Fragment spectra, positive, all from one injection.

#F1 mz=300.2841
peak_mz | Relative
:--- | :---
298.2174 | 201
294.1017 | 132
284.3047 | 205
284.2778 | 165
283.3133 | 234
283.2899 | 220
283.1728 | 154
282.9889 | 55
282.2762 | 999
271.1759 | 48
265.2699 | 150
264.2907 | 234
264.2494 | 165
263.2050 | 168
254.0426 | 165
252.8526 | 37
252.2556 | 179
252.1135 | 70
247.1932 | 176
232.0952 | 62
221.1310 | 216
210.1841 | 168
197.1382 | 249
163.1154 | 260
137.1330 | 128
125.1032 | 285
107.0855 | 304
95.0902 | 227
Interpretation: Not annotated. Elutes at 342 s.

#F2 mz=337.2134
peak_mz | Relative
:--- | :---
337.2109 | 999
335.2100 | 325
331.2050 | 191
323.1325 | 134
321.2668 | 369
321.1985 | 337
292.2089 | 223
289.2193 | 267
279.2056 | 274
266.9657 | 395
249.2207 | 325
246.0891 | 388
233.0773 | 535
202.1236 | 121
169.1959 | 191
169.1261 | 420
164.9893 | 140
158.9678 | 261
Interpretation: Composition C21H30NaO2+; not identified further. Another ion of the same compound would help confirm this. Much of the strong signal is not assigned to this ion. Elutes at 343 s.

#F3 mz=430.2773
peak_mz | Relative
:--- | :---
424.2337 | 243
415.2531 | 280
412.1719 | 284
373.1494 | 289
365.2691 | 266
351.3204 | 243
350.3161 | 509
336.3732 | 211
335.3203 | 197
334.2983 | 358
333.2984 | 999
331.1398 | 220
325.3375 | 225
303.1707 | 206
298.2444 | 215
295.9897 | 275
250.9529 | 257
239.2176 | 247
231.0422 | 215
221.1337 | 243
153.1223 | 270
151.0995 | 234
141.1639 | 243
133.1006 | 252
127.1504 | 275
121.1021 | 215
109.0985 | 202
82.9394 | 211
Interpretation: Fragments with one fitting formula: 141.1639 C10H21+, 121.1021 C9H13+. Elutes at 374 s.

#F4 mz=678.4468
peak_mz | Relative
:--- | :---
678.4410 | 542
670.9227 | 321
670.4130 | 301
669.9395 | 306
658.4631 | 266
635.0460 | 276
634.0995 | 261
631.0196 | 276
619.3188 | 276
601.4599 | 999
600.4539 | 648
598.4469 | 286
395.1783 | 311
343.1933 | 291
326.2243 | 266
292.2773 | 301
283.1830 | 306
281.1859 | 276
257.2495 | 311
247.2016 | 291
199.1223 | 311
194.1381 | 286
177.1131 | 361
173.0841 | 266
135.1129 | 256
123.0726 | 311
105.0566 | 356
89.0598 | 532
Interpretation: Fragments with one fitting formula: 89.0598 C4H9O2+. Elutes at 388 s.

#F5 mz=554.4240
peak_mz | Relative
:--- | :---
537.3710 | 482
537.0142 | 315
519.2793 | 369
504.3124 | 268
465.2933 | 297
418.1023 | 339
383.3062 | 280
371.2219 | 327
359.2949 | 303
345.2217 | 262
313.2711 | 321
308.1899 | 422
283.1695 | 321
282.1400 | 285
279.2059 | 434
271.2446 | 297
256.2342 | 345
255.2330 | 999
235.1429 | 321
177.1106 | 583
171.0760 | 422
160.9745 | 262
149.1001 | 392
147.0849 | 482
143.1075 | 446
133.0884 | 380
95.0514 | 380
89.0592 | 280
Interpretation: Fragments with one fitting formula: 143.1075 C8H15O2+, 89.0592 C4H9O2+. Elutes at 435 s.

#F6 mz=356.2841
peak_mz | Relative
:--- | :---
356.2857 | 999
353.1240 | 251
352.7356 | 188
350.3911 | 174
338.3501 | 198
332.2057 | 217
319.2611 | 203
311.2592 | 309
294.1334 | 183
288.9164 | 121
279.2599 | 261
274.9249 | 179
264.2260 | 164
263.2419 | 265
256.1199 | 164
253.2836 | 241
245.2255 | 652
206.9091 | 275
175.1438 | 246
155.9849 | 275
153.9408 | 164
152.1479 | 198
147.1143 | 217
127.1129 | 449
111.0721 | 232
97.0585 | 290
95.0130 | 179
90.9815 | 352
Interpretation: Fragments with one fitting formula: 127.1129 C8H15O+, 95.0130 C5H3O2+. Elutes at 439 s.

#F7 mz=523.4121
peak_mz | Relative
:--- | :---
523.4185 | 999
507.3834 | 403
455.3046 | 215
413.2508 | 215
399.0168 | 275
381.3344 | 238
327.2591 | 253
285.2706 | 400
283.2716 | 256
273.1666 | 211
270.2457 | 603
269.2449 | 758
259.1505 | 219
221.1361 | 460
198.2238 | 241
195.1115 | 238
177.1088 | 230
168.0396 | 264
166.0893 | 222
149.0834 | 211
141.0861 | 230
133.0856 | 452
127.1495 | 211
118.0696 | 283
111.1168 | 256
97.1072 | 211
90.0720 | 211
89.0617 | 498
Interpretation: Fragments with one fitting formula: 127.1495 C9H19+, 111.1168 C8H15+. Elutes at 454 s.

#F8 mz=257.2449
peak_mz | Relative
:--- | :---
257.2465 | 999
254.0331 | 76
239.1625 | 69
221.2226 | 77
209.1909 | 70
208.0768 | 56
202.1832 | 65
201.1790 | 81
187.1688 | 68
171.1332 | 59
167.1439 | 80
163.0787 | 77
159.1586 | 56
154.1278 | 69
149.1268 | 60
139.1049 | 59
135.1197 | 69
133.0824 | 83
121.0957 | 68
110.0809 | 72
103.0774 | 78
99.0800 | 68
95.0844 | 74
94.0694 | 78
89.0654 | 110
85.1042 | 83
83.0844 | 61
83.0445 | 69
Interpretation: Losses from the precursor: 2 H2O to 221.2226. Composition C16H33O2+; not identified further. This scan alone may not settle the call. Elutes at 473 s.

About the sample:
Sample origin: Homo sapiens
Acquired on: maXis
Sample: material: skin swab, Arm; treatment: personal products before study; clinical group: healthy; method: C18 positive ESI, maXis Q-TOF; time: week 0.5
Study: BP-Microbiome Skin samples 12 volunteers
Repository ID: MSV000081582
